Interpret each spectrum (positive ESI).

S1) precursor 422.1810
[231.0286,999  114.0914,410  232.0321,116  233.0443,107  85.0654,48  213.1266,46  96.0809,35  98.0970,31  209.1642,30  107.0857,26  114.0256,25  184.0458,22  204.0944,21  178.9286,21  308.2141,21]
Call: Formula: undetermined. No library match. RT = 216 s

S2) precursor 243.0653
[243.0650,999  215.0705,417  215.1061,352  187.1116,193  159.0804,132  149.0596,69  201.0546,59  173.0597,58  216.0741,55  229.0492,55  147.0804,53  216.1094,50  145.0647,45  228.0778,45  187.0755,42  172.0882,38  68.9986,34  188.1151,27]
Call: Formula: undetermined. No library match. RT = 216 s

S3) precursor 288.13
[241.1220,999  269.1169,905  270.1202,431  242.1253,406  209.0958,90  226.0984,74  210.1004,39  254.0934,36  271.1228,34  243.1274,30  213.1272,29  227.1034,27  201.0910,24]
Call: Ion formula probably C17H19O4+. The selected precursor is its M+1 isotope peak. RT = 218 s

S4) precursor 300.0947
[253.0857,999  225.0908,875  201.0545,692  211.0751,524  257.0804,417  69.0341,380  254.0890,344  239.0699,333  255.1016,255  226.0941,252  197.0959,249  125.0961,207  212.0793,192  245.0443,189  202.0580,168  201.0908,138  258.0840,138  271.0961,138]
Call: Ion formula C17H15O5+; adduct and structure open. The selected precursor is its M+1 isotope peak. RT = 222 s

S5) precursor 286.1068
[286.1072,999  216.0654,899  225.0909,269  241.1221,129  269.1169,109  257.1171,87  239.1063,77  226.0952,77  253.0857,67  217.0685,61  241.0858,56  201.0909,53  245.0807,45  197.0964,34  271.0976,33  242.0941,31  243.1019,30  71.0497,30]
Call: Formula: undetermined. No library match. RT = 223 s

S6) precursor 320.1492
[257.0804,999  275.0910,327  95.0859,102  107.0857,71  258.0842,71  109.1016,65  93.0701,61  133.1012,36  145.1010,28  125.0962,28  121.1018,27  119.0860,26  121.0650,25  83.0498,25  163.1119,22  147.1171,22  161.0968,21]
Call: Small ions: 109.1016 C8H13+, 107.0857 C8H11+, 95.0859 C7H11+, 93.0701 C7H9+. Formula: undetermined. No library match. RT = 223 s

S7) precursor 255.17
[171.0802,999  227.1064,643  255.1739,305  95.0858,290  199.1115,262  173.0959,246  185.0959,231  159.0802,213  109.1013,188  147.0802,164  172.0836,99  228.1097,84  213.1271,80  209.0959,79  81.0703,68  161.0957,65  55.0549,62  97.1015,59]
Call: Small ions: 109.1013 C8H13+, 97.1015 C7H13+, 95.0858 C7H11+, 81.0703 C6H9+, 55.0549 C4H7+. Formula: undetermined. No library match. RT = 223 s

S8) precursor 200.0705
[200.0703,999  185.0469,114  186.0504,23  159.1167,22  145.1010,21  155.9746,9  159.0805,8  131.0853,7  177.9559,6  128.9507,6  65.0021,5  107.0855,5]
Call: Formula: undetermined. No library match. RT = 225 s

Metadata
Organism or sample type: Euphorbiaceae
Acquired on: Q-Exactive Plus
Preparation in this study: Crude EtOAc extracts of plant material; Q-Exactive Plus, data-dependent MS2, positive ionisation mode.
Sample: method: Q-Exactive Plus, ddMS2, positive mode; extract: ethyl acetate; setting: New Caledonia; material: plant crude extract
Data set: New Caledonian Euphorbiaceae part1
Repository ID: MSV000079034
